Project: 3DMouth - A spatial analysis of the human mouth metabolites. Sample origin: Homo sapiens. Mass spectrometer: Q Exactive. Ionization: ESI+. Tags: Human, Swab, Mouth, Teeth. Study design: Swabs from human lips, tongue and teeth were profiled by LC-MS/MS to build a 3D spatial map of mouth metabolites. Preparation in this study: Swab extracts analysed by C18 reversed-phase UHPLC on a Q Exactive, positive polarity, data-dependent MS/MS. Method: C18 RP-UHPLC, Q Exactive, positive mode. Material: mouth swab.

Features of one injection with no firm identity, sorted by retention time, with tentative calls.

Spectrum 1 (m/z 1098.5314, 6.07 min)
large, over 10%: 111.044 [C6H7O2+] / 155.070 / 173.081 / 217.107 [C10H17O5+]
small, up to 10%: 83.050 [C5H7O+] / 127.075 [C7H11O2+] / 129.055 [C6H9O3+] / 156.073 / 389.180 / 433.206
Annotation: C50H84NO25+; most likely C50H80O25 as [M+NH4]+. No structure assigned.

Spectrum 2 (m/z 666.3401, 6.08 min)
large, over 10%: 103.076 [C5H11O2+] / 111.044 [C6H7O2+] / 147.101 [C7H15O3+] / 155.070 / 173.081 / 217.107 [C10H17O5+] / 649.306 [C30H49O15+] / 650.310
small, up to 10%: 147.047 / 156.074
Annotation: C30H52NO15+; most likely C30H48O15 as [M+NH4]+. No structure assigned. Class: Carboxylic acids and derivatives. A better scan would help confirm this.
Ranked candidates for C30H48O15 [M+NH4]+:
- O=C1CCCCC(=O)OCCOCCOC(=O)CCCCC(=O)OCCOCCOC(=O)CCCCC(=O)OCCOCCO1 (in silico) 0.17
- none of these 0.83

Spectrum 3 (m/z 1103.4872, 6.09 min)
large, over 10%: 111.044 [C6H7O2+] / 155.070 / 173.081 / 1103.487 [C52H79O25+ precursor]
small, up to 10%: 114.093 / 129.056 [C6H9O3+] / 156.076 / 158.118 / 217.107 [C10H17O5+] / 251.084 [C20H11+]
Annotation: Tentative composition C52H79O25+. A better scan would help confirm this.
Ranked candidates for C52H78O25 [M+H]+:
- COCC1OC(OC2C(COCc3ccccc3)OC(C)C(OC)C2OC)C(OC)C(OC)C1OC1OC(CO)C(OC2OC(CO)C(OC3OC4COC(c5ccccc5)OC4C(O)C3O)C(O)C2O)C(OC)C1OC 0.11
- none of these 0.89

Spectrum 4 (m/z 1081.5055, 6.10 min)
large, over 10%: 111.044 [C6H7O2+] / 155.070 / 173.081 / 217.107 [C10H17O5+]
small, up to 10%: 83.050 [C5H7O+] / 127.075 [C7H11O2+] / 129.055 [C6H9O3+] / 156.074 / 389.180 / 433.206
Annotation: Tentative composition C50H81O25+.

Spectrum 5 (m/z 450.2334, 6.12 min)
large, over 10%: 111.044 [C6H7O2+] / 155.070 / 173.081 / 217.107 [C10H17O5+] / 389.180 [C18H29O9+] / 433.206 [C20H33O10+] / 434.210
small, up to 10%: 83.050 [C5H7O+] / 129.055 / 156.074
Annotation: Likely 1,4,7,14,17,20-hexaoxacyclohexacosane-8,13,21,26-tetrone, O=C1CCCCC(=O)OCCOCCOC(=O)CCCCC(=O)OCCOCCO1 (C20H32O10, [M+NH4]+). Class: Carboxylic acids and derivatives.
Ranked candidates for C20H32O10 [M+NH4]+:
- 1,4,7,14,17,20-hexaoxacyclohexacosane-8,13,21,26-tetrone, O=C1CCCCC(=O)OCCOCCOC(=O)CCCCC(=O)OCCOCCO1 0.74
- none of these 0.26

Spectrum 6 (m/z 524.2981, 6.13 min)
large, over 10%: 88.040 [C3H6NO2+] / 95.086 [C7H11+] / 106.050 [C3H8NO3+] / 155.010 [C3H8O5P+] / 184.073 [C5H15NO4P+] / 339.289 [C21H39O3+] / 340.292
small, up to 10%: 83.086 [C6H11+] / 185.077 / 265.252 [C18H33O+]
Annotation: Tentatively the lipid LPS 18:1 (C24H46NO9P, [M+H]+).

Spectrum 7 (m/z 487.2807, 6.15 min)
large, over 10%: 123.081 [C8H11O+] / 175.050 / 193.061 / 297.123 [C15H22O4P+] / 315.133 [C15H24O5P+] / 411.227 [C22H36O5P+] / 412.230
small, up to 10%: 124.084 / 194.064 / 316.137
Annotation: Tentative composition C25H44O7P+. Another ion of the same compound would help confirm this.

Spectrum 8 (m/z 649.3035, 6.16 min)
large, over 10%: 111.044 [C6H7O2+] / 155.070 / 173.081 / 217.107 [C10H17O5+]
small, up to 10%: 83.050 [C5H7O+] / 103.076 [C5H11O2+] / 129.055 [C6H9O3+] / 156.073 / 389.180 [C18H29O9+] / 649.306 [C30H49O15+ precursor]
Annotation: Tentative composition C30H49O15+.
Ranked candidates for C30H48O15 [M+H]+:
- O=C1CCCCC(=O)OCCOCCOC(=O)CCCCC(=O)OCCOCCOC(=O)CCCCC(=O)OCCOCCO1 (in silico) 0.22
- none of these 0.78

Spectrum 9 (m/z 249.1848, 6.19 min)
large, over 10%: 193.122 [C10H18NaO2+] / 194.126 / 249.185 [C14H26NaO2+ precursor]
small, up to 10%: 137.060 / 138.063 / 167.085 / 175.050 / 193.062 / 195.081 / 223.075
Annotation: C14H26NaO2+; most likely C14H26O2 as [M+Na]+. No structure assigned. Another ion of the same compound would help confirm this.

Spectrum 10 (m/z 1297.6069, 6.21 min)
large, over 10%: 111.044 [C6H7O2+] / 155.070 / 173.081 / 217.107 [C10H17O5+]
small, up to 10%: 83.050 [C5H7O+] / 127.075 [C7H11O2+] / 156.073 / 199.096 / 389.180 / 433.206
Annotation: Tentative composition C60H97O30+.

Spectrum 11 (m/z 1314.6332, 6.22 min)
large, over 10%: 111.044 [C6H7O2+] / 155.070 / 173.081 / 217.107 [C10H17O5+]
small, up to 10%: 83.050 [C5H7O+] / 127.075 [C7H11O2+] / 156.073 / 199.096 / 389.180 / 433.206
Annotation: C60H100NO30+; most likely C30H48O15 as [2M+NH4]+. No structure assigned. Class: Carboxylic acids and derivatives. Another ion of the same compound would help confirm this.

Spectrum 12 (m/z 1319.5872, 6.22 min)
large, over 10%: 155.070 / 156.074 / 1319.588 [C60H96NaO30+ precursor]
small, up to 10%: 83.050 [C5H7O+] / 111.044 [C6H7O2+] / 157.075 / 173.081 / 217.107 / 669.789 / 670.281
Annotation: C60H96NaO30+; most likely C30H48O15 as [2M+Na]+. No structure assigned. Class: Carboxylic acids and derivatives. Another ion of the same compound would help confirm this.

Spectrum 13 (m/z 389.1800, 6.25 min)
large, over 10%: 111.044 [C6H7O2+] / 149.023 [C8H5O3+] / 155.070 / 156.074 / 173.081 / 217.107 [C10H17O5+] / 389.180 [C18H29O9+ precursor]
small, up to 10%: 83.050 [C5H7O+] / 127.075 [C7H11O2+] / 129.055 [C6H9O3+]
Annotation: [M+H]+ of C18H28O9; best candidate, uncertain: 1,4,7,14,17-pentaoxacyclotricosane-8,13,18,23-tetrone, O=C1CCCCC(=O)OCCOC(=O)CCCCC(=O)OCCOCCO1.
Ranked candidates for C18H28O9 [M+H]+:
- 1,4,7,14,17-pentaoxacyclotricosane-8,13,18,23-tetrone, O=C1CCCCC(=O)OCCOC(=O)CCCCC(=O)OCCOCCO1 0.65
- none of these 0.35

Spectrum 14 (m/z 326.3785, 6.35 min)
large, over 10%: 214.253 [C14H32N+] / 326.378 [C22H48N+ precursor]
small, up to 10%: 85.102 / 102.128 [C6H16N+] / 123.081 / 149.071 / 151.087 / 215.256 / 271.143
Annotation: Tentative composition C22H48N+.

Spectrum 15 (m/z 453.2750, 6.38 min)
large, over 10%: 83.086 [C6H11+] / 123.081 [C8H11O+] / 175.050 [C9H7N2O2+] / 193.061 [C9H9N2O3+] / 194.064 / 315.134 [C17H19N2O4+] / 316.137
small, up to 10%: 124.084 / 297.123 [C17H17N2O3+] / 371.196 [C21H27N2O4+]
Annotation: Tentative composition C27H37N2O4+.

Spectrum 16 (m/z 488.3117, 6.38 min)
large, over 10%: 83.086 [C6H11+] / 123.081 [C8H11O+] / 175.050 [C9H7N2O2+] / 193.061 [C9H9N2O3+] / 194.064 / 315.133 [C17H19N2O4+] / 316.137 / 371.196 [C21H27N2O4+] / 453.274 [C27H37N2O4+]
small, up to 10%: 124.084
Annotation: C27H42N3O5+; most likely C27H38N2O5 as [M+NH4]+. No structure assigned.

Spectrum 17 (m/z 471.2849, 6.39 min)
large, over 10%: 83.086 [C6H11+] / 123.081 [C8H11O+] / 175.050 [C9H7N2O2+] / 193.061 [C9H9N2O3+] / 194.064 / 315.133 [C17H19N2O4+] / 316.137
small, up to 10%: 103.076 [C5H11O2+] / 124.084 / 371.196 [C21H27N2O4+]
Annotation: Tentative composition C27H39N2O5+.

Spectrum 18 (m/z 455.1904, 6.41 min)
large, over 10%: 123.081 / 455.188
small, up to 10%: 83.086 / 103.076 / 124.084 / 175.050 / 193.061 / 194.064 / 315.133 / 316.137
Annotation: Composition C20H32NaO10+; not identified further. Another ion of the same compound would help confirm this.

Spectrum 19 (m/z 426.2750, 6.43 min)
large, over 10%: 75.100 / 100.076 [C5H10NO+] / 114.092 [C6H12NO+] / 123.082 [C8H11O+] / 158.117 [C8H16NO2+] / 248.139 [C13H18N3O2+] / 249.143 / 370.212 [C21H28N3O3+] / 371.215 / 426.274 [C25H36N3O3+ precursor]
Annotation: Tentative composition C25H36N3O3+.

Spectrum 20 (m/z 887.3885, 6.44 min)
large, over 10%: 103.076 [C5H11O2+] / 111.044 [C6H7O2+] / 155.070 / 173.081 / 217.107 / 887.388 [C40H64NaO20+ precursor]
small, up to 10%: 83.050 [C5H7O+] / 129.055 [C6H9O3+] / 156.076 / 433.206
Annotation: C40H64NaO20+; most likely C40H64O20 as [M+Na]+. No structure assigned. Another ion of the same compound would help confirm this.

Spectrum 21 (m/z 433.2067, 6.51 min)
large, over 10%: 111.044 [C6H7O2+] / 155.070 / 156.073 / 173.081 / 217.107 [C10H17O5+] / 433.206 [C20H33O10+ precursor]
small, up to 10%: 83.050 [C5H7O+] / 127.075 [C7H11O2+] / 129.055 / 389.180 [C18H29O9+]
Annotation: [M+H]+ of C20H32O10; best candidate, uncertain: 1,4,7,14,17,20-hexaoxacyclohexacosane-8,13,21,26-tetrone, O=C1CCCCC(=O)OCCOCCOC(=O)CCCCC(=O)OCCOCCO1. Class: Carboxylic acids and derivatives.
Ranked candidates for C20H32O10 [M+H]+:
- 1,4,7,14,17,20-hexaoxacyclohexacosane-8,13,21,26-tetrone, O=C1CCCCC(=O)OCCOCCOC(=O)CCCCC(=O)OCCOCCO1 0.67
- none of these 0.33

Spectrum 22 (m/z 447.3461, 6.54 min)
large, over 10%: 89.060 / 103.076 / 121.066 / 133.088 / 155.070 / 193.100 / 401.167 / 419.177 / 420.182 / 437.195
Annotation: Tentative composition C26H48NaO4+. Another ion of the same compound would help confirm this. Much of the strong signal is not assigned to this ion.

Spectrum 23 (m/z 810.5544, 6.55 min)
large, over 10%: 85.102 [C6H13+] / 87.045 [C4H7O2+] / 89.060 [C4H9O2+] / 103.076 [C5H11O2+] / 121.065 [C8H9O+] / 133.086 [C6H13O3+] / 155.070 / 177.112 [C8H17O4+] / 247.205 [C17H27O+] / 291.231 [C19H31O2+]
Annotation: [M+NH4]+ of C41H76O14; a weak lead is CCCCCCCCCc1ccc(OCCOCCOCCOCCOCCOCCOCCOCCOCCOCCOCCOCCOCCO)cc1 or something close to it.
Ranked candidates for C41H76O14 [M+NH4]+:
- CCCCCCCCCc1ccc(OCCOCCOCCOCCOCCOCCOCCOCCOCCOCCOCCOCCOCCO)cc1 0.10
- CCCCCCC(C)(C)c1ccc(OCCOCCOCCOCCOCCOCCOCCOCCOCCOCCOCCOCCOCCO)cc1 0.03
- none of these 0.87

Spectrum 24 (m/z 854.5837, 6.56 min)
large, over 10%: 85.102 [C6H13+] / 87.045 [C4H7O2+] / 89.060 [C4H9O2+] / 103.076 [C5H11O2+] / 121.065 [C8H9O+] / 133.086 [C6H13O3+] / 155.070 / 177.112 [C8H17O4+] / 247.205 [C17H27O+] / 291.231 [C19H31O2+]
Annotation: [M+NH4]+ of C43H80O15; a weak lead is CCCCCCCCCc1ccc(OCCOCCOCCOCCOCCOCCOCCOCCOCCOCCOCCOCCOCCOCCO)cc1 or something close to it.

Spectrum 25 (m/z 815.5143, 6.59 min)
large, over 10%: 103.076 [C5H11O2+] / 111.044 [C6H7O2+] / 155.070 / 173.081 / 208.102 / 217.107 / 815.511 [C41H76NaO14+ precursor]
small, up to 10%: 83.050 [C5H7O+] / 156.074 / 433.206
Annotation: C41H76NaO14+; most likely C41H76O14 as [M+Na]+. No structure assigned. Another ion of the same compound would help confirm this.

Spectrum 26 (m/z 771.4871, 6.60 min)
large, over 10%: 103.076 [C5H11O2+] / 155.070 / 771.486 [C39H72NaO13+ precursor]
small, up to 10%: 89.060 [C4H9O2+] / 111.044 [C6H7O2+] / 147.101 [C7H15O3+] / 156.073 / 173.081 / 217.107 / 685.375 [C33H58NaO13+]
Annotation: C39H72NaO13+; most likely C39H72O13 as [M+Na]+. No structure assigned. Another ion of the same compound would help confirm this.

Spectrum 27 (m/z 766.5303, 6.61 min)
large, over 10%: 85.102 [C6H13+] / 87.045 [C4H7O2+] / 89.060 [C4H9O2+] / 121.065 [C8H9O+] / 133.086 [C6H13O3+] / 147.080 [C10H11O+] / 155.070 / 177.112 [C8H17O4+] / 247.205 [C17H27O+] / 291.231 [C19H31O2+]
Annotation: [M+NH4]+ of C39H72O13; a weak lead is CCCCCCCCCc1ccc(OCCOCCOCCOCCOCCOCCOCCOCCOCCOCCOCCOCCO)cc1 or something close to it.
Ranked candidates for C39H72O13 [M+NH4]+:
- CCCCCCCCCc1ccc(OCCOCCOCCOCCOCCOCCOCCOCCOCCOCCOCCOCCO)cc1 0.33
- CCCCCCC(C)(C)c1ccc(OCCOCCOCCOCCOCCOCCOCCOCCOCCOCCOCCOCCO)cc1 0.04
- none of these 0.63

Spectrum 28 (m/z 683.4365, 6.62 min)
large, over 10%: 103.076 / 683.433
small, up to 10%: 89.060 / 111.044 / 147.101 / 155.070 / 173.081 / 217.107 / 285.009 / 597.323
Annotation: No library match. Formula: undetermined. Fragments with one fitting formula: 89.060 C4H9O2+. Commonly read as 89.060 (polyethylene glycol unit), though other structures fit.

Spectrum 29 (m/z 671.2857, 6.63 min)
large, over 10%: 103.076 [C5H11O2+] / 155.070 / 671.288 [C30H48NaO15+ precursor]
small, up to 10%: 89.060 [C4H9O2+] / 111.044 [C6H7O2+] / 133.086 [C6H13O3+] / 147.101 [C7H15O3+] / 173.081 / 217.107 / 285.009
Annotation: C30H48NaO15+; most likely C30H48O15 as [M+Na]+. No structure assigned. Another ion of the same compound would help confirm this.

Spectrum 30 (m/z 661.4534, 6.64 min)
large, over 10%: 85.102 [C6H13+] / 87.045 [C4H7O2+] / 89.060 [C4H9O2+] / 103.076 [C5H11O2+] / 121.065 [C8H9O+] / 133.086 [C6H13O3+] / 155.070 / 177.112 [C8H17O4+] / 247.205 [C17H27O+] / 291.231 [C19H31O2+]
Annotation: [M+H]+ of C35H64O11; a weak lead is CCCCCCCCCc1ccc(OCCOCCOCCOCCOCCOCCOCCOCCOCCOCCO)cc1 or something close to it. Class: Phenol ethers.
Ranked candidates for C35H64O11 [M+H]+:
- CCCCCCCCCc1ccc(OCCOCCOCCOCCOCCOCCOCCOCCOCCOCCO)cc1 0.28
- CC(C)C(C)CC(C)(C)c1ccc(OCCOCCOCCOCCOCCOCCOCCOCCOCCOCCO)cc1 0.07
- CCCCCCC(C)(C)c1ccc(OCCOCCOCCOCCOCCOCCOCCOCCOCCOCCO)cc1 0.03
- CCC(C)CCC(CC)c1ccc(OCCOCCOCCOCCOCCOCCOCCOCCOCCOCCO)cc1 0.03
- CC(C)CCCCCCc1ccc(OCCOCCOCCOCCOCCOCCOCCOCCOCCOCCO)cc1 0.03
- none of these 0.56
